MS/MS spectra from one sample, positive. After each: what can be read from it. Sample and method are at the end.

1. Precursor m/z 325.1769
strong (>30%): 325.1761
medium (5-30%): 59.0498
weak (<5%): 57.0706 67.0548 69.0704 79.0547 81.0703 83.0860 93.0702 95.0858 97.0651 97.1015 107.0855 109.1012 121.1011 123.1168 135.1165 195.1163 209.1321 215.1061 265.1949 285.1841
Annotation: Fragments with one fitting formula: 135.1165 C10H15+, 123.1168 C9H15+, 121.1011 C9H13+, 109.1012 C8H13+, 107.0855 C8H11+, 97.1015 C7H13+, 97.0651 C6H9O+, 95.0858 C7H11+, 93.0702 C7H9+. RT 45.3 min.

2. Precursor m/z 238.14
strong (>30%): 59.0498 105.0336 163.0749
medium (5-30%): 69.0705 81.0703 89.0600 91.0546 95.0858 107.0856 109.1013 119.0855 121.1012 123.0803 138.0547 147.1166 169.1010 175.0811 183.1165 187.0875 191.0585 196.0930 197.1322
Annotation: Fragments with one fitting formula: 109.1013 C8H13+, 95.0858 C7H11+, 89.0600 C4H9O2+. RT 45.8 min.

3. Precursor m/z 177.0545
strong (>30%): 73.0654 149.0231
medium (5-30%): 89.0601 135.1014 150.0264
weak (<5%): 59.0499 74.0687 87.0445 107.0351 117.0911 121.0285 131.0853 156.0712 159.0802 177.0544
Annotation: No annotation. RT 45.4 min.

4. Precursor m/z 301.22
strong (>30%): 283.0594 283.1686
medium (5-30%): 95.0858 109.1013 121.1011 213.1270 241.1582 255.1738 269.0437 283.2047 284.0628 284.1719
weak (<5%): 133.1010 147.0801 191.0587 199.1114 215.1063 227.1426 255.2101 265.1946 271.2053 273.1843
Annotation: Fragments with one fitting formula: 109.1013 C8H13+, 95.0858 C7H11+. RT 45.7 min.

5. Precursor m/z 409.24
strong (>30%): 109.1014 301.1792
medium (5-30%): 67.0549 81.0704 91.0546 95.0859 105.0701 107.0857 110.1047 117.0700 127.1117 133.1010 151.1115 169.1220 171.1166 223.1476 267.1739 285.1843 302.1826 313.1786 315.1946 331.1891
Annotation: Fragments with one fitting formula: 171.1166 C13H15+, 169.1220 C10H17O2+, 151.1115 C10H15O+, 133.1010 C10H13+, 127.1117 C8H15O+, 117.0700 C9H9+, 109.1014 C8H13+, 107.0857 C8H11+, 105.0701 C8H9+, 95.0859 C7H11+. RT 45.3 min.

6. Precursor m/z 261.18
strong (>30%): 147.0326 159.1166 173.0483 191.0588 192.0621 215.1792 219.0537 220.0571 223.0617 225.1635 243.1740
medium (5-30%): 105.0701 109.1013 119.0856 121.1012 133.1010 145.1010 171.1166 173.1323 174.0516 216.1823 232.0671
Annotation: Fragments with one fitting formula: 109.1013 C8H13+. RT 45.4 min.

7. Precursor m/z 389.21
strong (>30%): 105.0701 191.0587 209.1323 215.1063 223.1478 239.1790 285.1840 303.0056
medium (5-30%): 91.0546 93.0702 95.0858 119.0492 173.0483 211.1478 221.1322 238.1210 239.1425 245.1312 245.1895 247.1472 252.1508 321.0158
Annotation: Fragments with one fitting formula: 105.0701 C8H9+, 95.0858 C7H11+, 93.0702 C7H9+, 91.0546 C7H7+. Possible markers: 91.0546 (benzyl or tropylium). RT 45.6 min.

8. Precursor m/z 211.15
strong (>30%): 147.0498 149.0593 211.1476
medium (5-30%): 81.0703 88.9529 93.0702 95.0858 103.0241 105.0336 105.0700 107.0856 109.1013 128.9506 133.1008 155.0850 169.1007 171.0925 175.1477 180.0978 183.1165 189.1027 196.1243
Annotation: Fragments with one fitting formula: 109.1013 C8H13+, 107.0856 C8H11+, 105.0700 C8H9+, 95.0858 C7H11+, 93.0702 C7H9+. RT 45.8 min.

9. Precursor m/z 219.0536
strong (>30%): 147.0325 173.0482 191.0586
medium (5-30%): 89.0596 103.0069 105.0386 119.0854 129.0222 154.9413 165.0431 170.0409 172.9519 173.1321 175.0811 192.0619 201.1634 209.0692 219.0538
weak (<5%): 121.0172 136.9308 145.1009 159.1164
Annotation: Fragments with one fitting formula: 89.0596 C4H9O2+. RT 45.5 min.

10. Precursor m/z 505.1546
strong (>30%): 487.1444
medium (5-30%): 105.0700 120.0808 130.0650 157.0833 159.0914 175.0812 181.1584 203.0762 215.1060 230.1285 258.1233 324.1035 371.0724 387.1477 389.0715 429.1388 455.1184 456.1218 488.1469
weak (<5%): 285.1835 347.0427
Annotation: Fragments with one fitting formula: 159.0914 C10H11N2+, 130.0650 C9H8N+, 120.0808 C8H10N+, 105.0700 C8H9+. Possible markers: 159.0914 (tryptophan immonium). RT 45.4 min.

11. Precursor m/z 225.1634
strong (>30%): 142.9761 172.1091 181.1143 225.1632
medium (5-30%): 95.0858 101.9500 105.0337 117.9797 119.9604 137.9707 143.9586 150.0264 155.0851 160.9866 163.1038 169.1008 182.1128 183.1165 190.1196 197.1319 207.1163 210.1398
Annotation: Fragments with one fitting formula: 169.1008 C13H13+, 155.0851 C12H11+, 95.0858 C7H11+. RT 45.8 min.

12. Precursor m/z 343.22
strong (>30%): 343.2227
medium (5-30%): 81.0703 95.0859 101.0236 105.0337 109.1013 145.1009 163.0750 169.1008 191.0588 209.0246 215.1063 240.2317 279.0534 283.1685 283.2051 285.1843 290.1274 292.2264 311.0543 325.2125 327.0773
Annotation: Fragments with one fitting formula: 169.1008 C13H13+, 145.1009 C11H13+, 109.1013 C8H13+, 101.0236 C4H5O3+, 95.0859 C7H11+. RT 45.6 min.

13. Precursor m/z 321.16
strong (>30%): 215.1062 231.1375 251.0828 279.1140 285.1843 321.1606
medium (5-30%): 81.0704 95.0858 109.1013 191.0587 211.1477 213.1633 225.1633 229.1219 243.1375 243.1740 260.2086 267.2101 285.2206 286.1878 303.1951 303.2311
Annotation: Fragments with one fitting formula: 109.1013 C8H13+, 95.0858 C7H11+. RT 45.7 min.

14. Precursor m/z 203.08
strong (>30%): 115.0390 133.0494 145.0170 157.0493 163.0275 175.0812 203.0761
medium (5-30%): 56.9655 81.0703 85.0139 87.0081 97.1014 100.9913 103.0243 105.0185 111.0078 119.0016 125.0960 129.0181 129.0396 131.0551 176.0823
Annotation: Fragments with one fitting formula: 157.0493 C7H9O4+, 133.0494 C5H9O4+, 129.0181 C5H5O4+, 125.0960 C8H13O+. RT 45.8 min.

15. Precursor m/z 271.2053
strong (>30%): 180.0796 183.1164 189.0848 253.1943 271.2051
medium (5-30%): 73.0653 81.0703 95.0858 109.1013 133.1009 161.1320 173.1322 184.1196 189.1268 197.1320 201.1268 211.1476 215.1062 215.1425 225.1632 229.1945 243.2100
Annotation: Fragments with one fitting formula: 173.1322 C13H17+, 161.1320 C12H17+, 133.1009 C10H13+, 109.1013 C8H13+, 95.0858 C7H11+. RT 45.8 min.

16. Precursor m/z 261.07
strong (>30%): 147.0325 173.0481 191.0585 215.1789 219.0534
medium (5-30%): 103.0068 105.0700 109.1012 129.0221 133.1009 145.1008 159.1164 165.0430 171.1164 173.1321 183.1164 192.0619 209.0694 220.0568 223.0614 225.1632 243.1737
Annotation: Fragments with one fitting formula: 145.1008 C11H13+, 105.0700 C8H9+. RT 45.4 min.

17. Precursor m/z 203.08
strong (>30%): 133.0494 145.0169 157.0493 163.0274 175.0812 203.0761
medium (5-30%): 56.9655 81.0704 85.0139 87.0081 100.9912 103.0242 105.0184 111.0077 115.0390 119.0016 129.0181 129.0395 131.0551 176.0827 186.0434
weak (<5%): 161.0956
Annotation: Fragments with one fitting formula: 157.0493 C7H9O4+, 133.0494 C5H9O4+, 129.0181 C5H5O4+. RT 45.4 min.

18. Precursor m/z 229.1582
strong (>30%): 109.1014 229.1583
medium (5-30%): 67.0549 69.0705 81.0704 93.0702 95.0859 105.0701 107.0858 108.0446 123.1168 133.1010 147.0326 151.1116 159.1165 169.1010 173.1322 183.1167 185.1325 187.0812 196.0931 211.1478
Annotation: Fragments with one fitting formula: 173.1322 C13H17+, 169.1010 C13H13+, 159.1165 C12H15+, 151.1116 C10H15O+, 133.1010 C10H13+, 123.1168 C9H15+, 109.1014 C8H13+, 107.0858 C8H11+, 105.0701 C8H9+, 95.0859 C7H11+, 93.0702 C7H9+. RT 45.8 min.

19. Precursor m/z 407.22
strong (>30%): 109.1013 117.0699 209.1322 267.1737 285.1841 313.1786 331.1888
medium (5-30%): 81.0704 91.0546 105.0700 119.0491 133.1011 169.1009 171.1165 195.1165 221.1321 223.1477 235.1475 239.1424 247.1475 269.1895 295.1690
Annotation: Fragments with one fitting formula: 171.1165 C13H15+, 169.1009 C13H13+, 133.1011 C10H13+, 117.0699 C9H9+, 109.1013 C8H13+, 105.0700 C8H9+, 91.0546 C7H7+. Possible markers: 91.0546 (benzyl or tropylium). RT 45.5 min.

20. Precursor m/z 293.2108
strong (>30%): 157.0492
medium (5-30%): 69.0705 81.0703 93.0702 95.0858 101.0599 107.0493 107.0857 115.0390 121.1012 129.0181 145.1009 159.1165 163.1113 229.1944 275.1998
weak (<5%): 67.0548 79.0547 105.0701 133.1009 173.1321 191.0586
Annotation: Fragments with one fitting formula: 163.1113 C11H15O+, 159.1165 C12H15+, 145.1009 C11H13+, 121.1012 C9H13+, 115.0390 C5H7O3+, 107.0857 C8H11+, 107.0493 C7H7O+, 101.0599 C5H9O2+, 95.0858 C7H11+, 93.0702 C7H9+. RT 45.3 min.

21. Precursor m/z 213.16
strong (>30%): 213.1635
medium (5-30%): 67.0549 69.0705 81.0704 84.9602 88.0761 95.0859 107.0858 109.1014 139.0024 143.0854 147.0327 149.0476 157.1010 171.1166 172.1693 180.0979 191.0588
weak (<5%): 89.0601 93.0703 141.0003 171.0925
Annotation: Fragments with one fitting formula: 109.1014 C8H13+, 107.0858 C8H11+, 95.0859 C7H11+. RT 45.8 min.

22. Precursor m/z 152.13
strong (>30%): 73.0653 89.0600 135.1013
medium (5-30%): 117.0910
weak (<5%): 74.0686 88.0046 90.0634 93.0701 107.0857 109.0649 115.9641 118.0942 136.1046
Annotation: No annotation. RT 45.5 min.

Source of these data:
Sample origin: Aspergillus wentii
MS platform: Q Exactive
Project: FAC-MS A terreus
Keywords: FAC-MS
